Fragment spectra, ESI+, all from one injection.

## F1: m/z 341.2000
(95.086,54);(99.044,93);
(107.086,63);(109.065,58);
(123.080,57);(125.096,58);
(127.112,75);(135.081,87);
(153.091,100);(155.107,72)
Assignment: Low-mass fragments fit 107.086 C8H11+, 95.086 C7H11+. Observed at 166 s.

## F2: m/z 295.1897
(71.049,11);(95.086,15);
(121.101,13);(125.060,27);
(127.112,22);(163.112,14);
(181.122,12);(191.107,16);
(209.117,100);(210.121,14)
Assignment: Likely formula C17H26O4 ([M+H]+, ion C17H27O4+). Estimated probability 0.88. Observed at 168 s.
Fragment ions: m/z 71.049 C4H7O+; m/z 95.086 C7H11+; m/z 121.101 C9H13+; m/z 125.060 C7H9O2+; m/z 127.112 C8H15O+; m/z 163.112 C11H15O+; m/z 181.122 C11H17O2+; m/z 191.107 C12H15O2+; m/z 209.117 C12H17O3+ (loss of C5H10O)

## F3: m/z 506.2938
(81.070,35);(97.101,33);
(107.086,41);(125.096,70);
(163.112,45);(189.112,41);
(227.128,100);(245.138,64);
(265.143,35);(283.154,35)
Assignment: Ion formula probably C24H44NO10+. This scan alone may not settle the call. Estimated probability 0.62. Observed at 176 s.
Fragment ions: m/z 81.070 C6H9+; m/z 97.101 C7H13+; m/z 107.086 C8H11+; m/z 163.112 C11H15O+; m/z 189.112 C9H17O4+; m/z 227.128 C12H19O4+; m/z 245.138 C12H21O5+; m/z 265.143 C15H21O4+; m/z 283.154 C15H23O5+

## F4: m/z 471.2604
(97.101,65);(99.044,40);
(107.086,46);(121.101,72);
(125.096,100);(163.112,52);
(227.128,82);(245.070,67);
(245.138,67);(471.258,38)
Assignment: Ion formula probably C24H39O9+. Estimated probability 0.88. Observed at 179 s.
Fragment ions: m/z 97.101 C7H13+; m/z 99.044 C5H7O2+; m/z 107.086 C8H11+; m/z 121.101 C9H13+; m/z 163.112 C11H15O+; m/z 227.128 C12H19O4+; m/z 245.138 C12H21O5+; m/z 471.258 C24H39O9+ (precursor)

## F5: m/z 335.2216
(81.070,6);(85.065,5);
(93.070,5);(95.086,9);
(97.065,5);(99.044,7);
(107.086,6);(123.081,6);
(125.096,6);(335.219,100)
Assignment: Ion formula probably C18H32NaO4+. Estimated probability 0.56. Observed at 183 s.
Fragment ions: m/z 81.070 C6H9+; m/z 85.065 C5H9O+; m/z 93.070 C7H9+; m/z 95.086 C7H11+; m/z 97.065 C6H9O+; m/z 99.044 C5H7O2+; m/z 107.086 C8H11+; m/z 335.219 C18H32NaO4+ (precursor)

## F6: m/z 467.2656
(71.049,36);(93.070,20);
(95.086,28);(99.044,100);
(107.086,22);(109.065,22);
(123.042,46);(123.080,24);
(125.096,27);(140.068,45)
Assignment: Low-mass fragments fit 107.086 C8H11+, 95.086 C7H11+, 93.070 C7H9+. Formula candidates: C26H35N4O4+ 0.20. Observed at 186 s.

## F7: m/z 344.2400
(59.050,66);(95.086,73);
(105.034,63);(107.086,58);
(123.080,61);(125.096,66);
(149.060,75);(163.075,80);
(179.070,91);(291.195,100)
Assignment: Low-mass fragments fit 107.086 C8H11+, 95.086 C7H11+, 59.050 C3H7O+. Observed at 189 s.

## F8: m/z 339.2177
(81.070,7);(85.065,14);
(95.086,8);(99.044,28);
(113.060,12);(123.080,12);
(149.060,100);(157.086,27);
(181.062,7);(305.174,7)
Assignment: Ion formula probably C19H31O5+. Estimated probability 0.60. Observed at 189 s.
Fragment ions: m/z 81.070 C6H9+; m/z 85.065 C5H9O+; m/z 95.086 C7H11+; m/z 99.044 C5H7O2+; m/z 113.060 C6H9O2+; m/z 149.060 C9H9O2+; m/z 157.086 C8H13O3+; m/z 305.174 C18H25O4+ (loss of CH6O)

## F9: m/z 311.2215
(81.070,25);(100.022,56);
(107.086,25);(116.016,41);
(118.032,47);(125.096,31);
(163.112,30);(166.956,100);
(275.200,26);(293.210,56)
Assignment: Ion formula C18H31O4+; adduct and structure open. This scan alone may not settle the call. Estimated probability 0.98. Observed at 190 s.
Fragment ions: m/z 81.070 C6H9+; m/z 107.086 C8H11+; m/z 163.112 C11H15O+; m/z 275.200 C18H27O2+ (loss of 2 H2O); m/z 293.210 C18H29O3+ (loss of H2O)

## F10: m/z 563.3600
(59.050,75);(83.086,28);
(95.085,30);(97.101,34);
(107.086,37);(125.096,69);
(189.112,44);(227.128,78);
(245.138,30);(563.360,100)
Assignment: Low-mass fragments fit 107.086 C8H11+, 97.101 C7H13+, 95.085 C7H11+, 83.086 C6H11+, 59.050 C3H7O+. Formula candidates: C32H51O8+ 0.20. Observed at 191 s.

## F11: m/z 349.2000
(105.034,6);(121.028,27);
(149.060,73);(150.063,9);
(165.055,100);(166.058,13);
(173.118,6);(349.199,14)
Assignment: Ion formula probably C20H29O5+. Possibly formed in the source. Estimated probability 0.89. Observed at 194 s.
Fragment ions: m/z 105.034 C7H5O+; m/z 121.028 C7H5O2+; m/z 149.060 C9H9O2+; m/z 165.055 C9H9O3+; m/z 173.118 C9H17O3+; m/z 349.199 C20H29O5+ (precursor)

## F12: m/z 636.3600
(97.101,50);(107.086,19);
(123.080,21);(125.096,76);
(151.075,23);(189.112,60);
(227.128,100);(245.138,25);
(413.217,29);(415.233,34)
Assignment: Ion formula probably C30H54NO13+. Observed at 194 s.
Fragment ions: m/z 97.101 C7H13+; m/z 107.086 C8H11+; m/z 151.075 C9H11O2+; m/z 189.112 C9H17O4+; m/z 227.128 C12H19O4+; m/z 245.138 C12H21O5+; m/z 413.217 C21H33O8+; m/z 415.233 C21H35O8+

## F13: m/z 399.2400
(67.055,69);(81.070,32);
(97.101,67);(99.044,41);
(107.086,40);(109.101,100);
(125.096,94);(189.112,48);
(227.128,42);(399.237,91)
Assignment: Likely formula C21H34O7 ([M+H]+, ion C21H35O7+). Estimated probability 0.87. Observed at 196 s.
Fragment ions: m/z 67.055 C5H7+; m/z 81.070 C6H9+; m/z 97.101 C7H13+; m/z 99.044 C5H7O2+; m/z 107.086 C8H11+; m/z 109.101 C8H13+; m/z 189.112 C9H17O4+; m/z 227.128 C12H19O4+; m/z 399.237 C21H35O7+ (precursor)

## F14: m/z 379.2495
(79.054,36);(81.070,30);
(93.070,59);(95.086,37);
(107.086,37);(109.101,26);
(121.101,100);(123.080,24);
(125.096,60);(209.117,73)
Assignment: Likely formula C22H34O5 ([M+H]+, ion C22H35O5+). Estimated probability 0.81. Observed at 197 s.
Fragment ions: m/z 79.054 C6H7+; m/z 81.070 C6H9+; m/z 93.070 C7H9+; m/z 95.086 C7H11+; m/z 107.086 C8H11+; m/z 109.101 C8H13+; m/z 121.101 C9H13+; m/z 209.117 C12H17O3+

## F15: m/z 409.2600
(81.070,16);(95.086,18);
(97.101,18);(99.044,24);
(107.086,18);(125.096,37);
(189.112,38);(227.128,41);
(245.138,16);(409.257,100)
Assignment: Low-mass fragments fit 107.086 C8H11+, 97.101 C7H13+, 95.086 C7H11+, 81.070 C6H9+. Formula candidates: C23H37O6+ 0.32. Observed at 197 s.

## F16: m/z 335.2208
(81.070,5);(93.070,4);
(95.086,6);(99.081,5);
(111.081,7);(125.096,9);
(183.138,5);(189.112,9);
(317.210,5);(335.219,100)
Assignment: Ion formula probably C18H32NaO4+. Estimated probability 0.87. Observed at 198 s.
Fragment ions: m/z 81.070 C6H9+; m/z 93.070 C7H9+; m/z 95.086 C7H11+; m/z 99.081 C6H11O+; m/z 111.081 C7H11O+; m/z 183.138 C11H19O2+; m/z 189.112 C9H17O4+; m/z 317.210 C18H30NaO3+ (loss of H2O); m/z 335.219 C18H32NaO4+ (precursor)

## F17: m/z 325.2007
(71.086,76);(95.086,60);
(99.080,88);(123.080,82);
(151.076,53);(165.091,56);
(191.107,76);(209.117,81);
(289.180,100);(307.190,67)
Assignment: A weak lead: FA 18:4;O3, C18H28O5, [M+H]+. Estimated probability 0.58. Observed at 200 s.
Fragment ions: m/z 71.086 C5H11+; m/z 95.086 C7H11+; m/z 99.080 C6H11O+; m/z 151.076 C9H11O2+; m/z 165.091 C10H13O2+; m/z 191.107 C12H15O2+; m/z 209.117 C12H17O3+; m/z 289.180 C18H25O3+ (loss of 2 H2O); m/z 307.190 C18H27O4+ (loss of H2O)

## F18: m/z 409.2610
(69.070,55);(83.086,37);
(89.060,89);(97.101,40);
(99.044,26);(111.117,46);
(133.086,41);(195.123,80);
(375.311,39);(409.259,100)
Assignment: Low-mass fragments fit 111.117 C8H15+, 97.101 C7H13+, 89.060 C4H9O2+, 83.086 C6H11+, 69.070 C5H9+. Commonly read as 89.060 (polyethylene glycol unit), though other structures fit. Formula candidates: C23H37O6+ 0.15. Observed at 208 s.

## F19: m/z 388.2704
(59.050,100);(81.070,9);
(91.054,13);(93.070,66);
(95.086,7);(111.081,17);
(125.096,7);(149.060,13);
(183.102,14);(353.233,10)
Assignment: Likely formula C20H34O6 ([M+NH4]+, ion C20H38NO6+). Estimated probability 0.88. Observed at 217 s.
Fragment ions: m/z 59.050 C3H7O+; m/z 81.070 C6H9+; m/z 91.054 C7H7+; m/z 93.070 C7H9+; m/z 95.086 C7H11+; m/z 111.081 C7H11O+; m/z 149.060 C9H9O2+; m/z 183.102 C10H15O3+; m/z 353.233 C20H33O5+ (loss of H2O + NH3)

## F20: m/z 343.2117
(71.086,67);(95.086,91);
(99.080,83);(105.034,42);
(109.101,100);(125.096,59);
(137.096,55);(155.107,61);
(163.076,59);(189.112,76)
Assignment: Likely formula C18H30O6 ([M+H]+, ion C18H31O6+). Estimated probability 0.87. Observed at 219 s.
Fragment ions: m/z 71.086 C5H11+; m/z 95.086 C7H11+; m/z 99.080 C6H11O+; m/z 105.034 C7H5O+; m/z 109.101 C8H13+; m/z 137.096 C9H13O+; m/z 155.107 C9H15O2+; m/z 163.076 C10H11O2+; m/z 189.112 C9H17O4+

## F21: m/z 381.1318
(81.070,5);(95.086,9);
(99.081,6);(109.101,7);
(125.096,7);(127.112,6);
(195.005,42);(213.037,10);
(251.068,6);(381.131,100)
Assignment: Likely formula C20H22O6 ([M+Na]+, ion C20H22NaO6+). Estimated probability 0.81. Observed at 220 s.
Candidates for C20H22O6 [M+Na]+, with the chance of each: Triethylene glycol dibenzoate, O=C(OCCOCCOCCOC(=O)c1ccccc1)c1ccccc1, p=0.27; O=Cc1ccccc1OCCOCCOCCOc1ccccc1C=O, p=0.03; none of these, p=0.70
Fragment ions: m/z 81.070 C6H9+; m/z 95.086 C7H11+; m/z 99.081 C6H11O+; m/z 109.101 C8H13+; m/z 127.112 C8H15O+; m/z 213.037 C7H10NaO6+; m/z 251.068 C14H12NaO3+; m/z 381.131 C20H22NaO6+ (precursor)

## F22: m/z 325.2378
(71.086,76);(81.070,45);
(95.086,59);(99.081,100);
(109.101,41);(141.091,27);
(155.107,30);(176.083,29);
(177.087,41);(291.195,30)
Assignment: Ion formula probably C19H33O4+. Estimated probability 0.81. Observed at 222 s.
Fragment ions: m/z 71.086 C5H11+; m/z 81.070 C6H9+; m/z 95.086 C7H11+; m/z 99.081 C6H11O+; m/z 109.101 C8H13+; m/z 141.091 C8H13O2+; m/z 155.107 C9H15O2+; m/z 176.083 C11H12O2+•; m/z 291.195 C18H27O3+ (loss of CH6O)

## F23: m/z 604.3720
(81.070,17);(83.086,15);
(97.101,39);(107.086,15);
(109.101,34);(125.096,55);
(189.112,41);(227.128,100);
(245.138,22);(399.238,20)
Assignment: Ion formula probably C30H54NO11+. Observed at 223 s.
Fragment ions: m/z 81.070 C6H9+; m/z 83.086 C6H11+; m/z 97.101 C7H13+; m/z 107.086 C8H11+; m/z 109.101 C8H13+; m/z 189.112 C9H17O4+; m/z 227.128 C12H19O4+; m/z 245.138 C12H21O5+; m/z 399.238 C21H35O7+

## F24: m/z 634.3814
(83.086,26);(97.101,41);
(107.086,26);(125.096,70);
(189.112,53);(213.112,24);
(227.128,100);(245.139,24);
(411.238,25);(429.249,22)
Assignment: Ion formula probably C31H56NO12+. Observed at 224 s.
Fragment ions: m/z 83.086 C6H11+; m/z 97.101 C7H13+; m/z 107.086 C8H11+; m/z 189.112 C9H17O4+; m/z 213.112 C11H17O4+; m/z 227.128 C12H19O4+; m/z 245.139 C12H21O5+; m/z 411.238 C22H35O7+; m/z 429.249 C22H37O8+

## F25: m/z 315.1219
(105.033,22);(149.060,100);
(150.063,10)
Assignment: Likely Diethylene glycol dibenzoate, O=C(OCCOCCOC(=O)c1ccccc1)c1ccccc1 (C18H18O5, [M+H]+). Estimated probability 0.84. Observed at 226 s.
Candidates for C18H18O5 [M+H]+, with the chance of each: Diethylene glycol dibenzoate, O=C(OCCOCCOC(=O)c1ccccc1)c1ccccc1, p=0.84; none of these, p=0.16
Fragment ions: m/z 105.033 C7H5O+ benzoyl; m/z 149.060 C9H9O2+

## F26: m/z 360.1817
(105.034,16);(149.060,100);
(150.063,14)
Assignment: Ion formula probably C20H26NO5+. Estimated probability 0.53. Observed at 228 s.
Fragment ions: m/z 105.034 C7H5O+; m/z 149.060 C9H9O2+

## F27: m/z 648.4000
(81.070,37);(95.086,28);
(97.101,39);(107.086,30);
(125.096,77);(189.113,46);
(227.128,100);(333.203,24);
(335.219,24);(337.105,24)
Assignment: Low-mass fragments fit 107.086 C8H11+, 97.101 C7H13+, 95.086 C7H11+, 81.070 C6H9+. Observed at 231 s.

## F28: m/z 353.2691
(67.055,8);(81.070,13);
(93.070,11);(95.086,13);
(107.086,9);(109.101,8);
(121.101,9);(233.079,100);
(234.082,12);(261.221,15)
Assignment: Ion formula C21H37O4+; adduct and structure open. This scan alone may not settle the call. Much of the strong signal is not assigned to this ion. Observed at 233 s.

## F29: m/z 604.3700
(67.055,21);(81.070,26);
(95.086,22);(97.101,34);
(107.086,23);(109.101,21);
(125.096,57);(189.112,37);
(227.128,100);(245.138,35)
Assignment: Ion formula probably C30H54NO11+. Observed at 234 s.
Fragment ions: m/z 67.055 C5H7+; m/z 81.070 C6H9+; m/z 95.086 C7H11+; m/z 97.101 C7H13+; m/z 107.086 C8H11+; m/z 109.101 C8H13+; m/z 189.112 C9H17O4+; m/z 227.128 C12H19O4+; m/z 245.138 C12H21O5+

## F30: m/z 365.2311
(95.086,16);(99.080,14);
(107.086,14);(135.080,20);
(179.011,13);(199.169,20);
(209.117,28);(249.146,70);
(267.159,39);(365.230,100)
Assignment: Ion formula probably C21H33O5+. This scan alone may not settle the call. Estimated probability 0.75. Observed at 234 s.
Fragment ions: m/z 95.086 C7H11+; m/z 99.080 C6H11O+; m/z 107.086 C8H11+; m/z 199.169 C12H23O2+; m/z 209.117 C12H17O3+; m/z 267.159 C15H23O4+ (loss of C6H10O); m/z 365.230 C21H33O5+ (precursor)

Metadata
Source: Homo sapiens
MS platform: Q Exactive
Run details: method: C18 reverse phase, positive ESI, Q Exactive; time: day 1; extract: ethanol-water (9:1); material: oral cavity swab
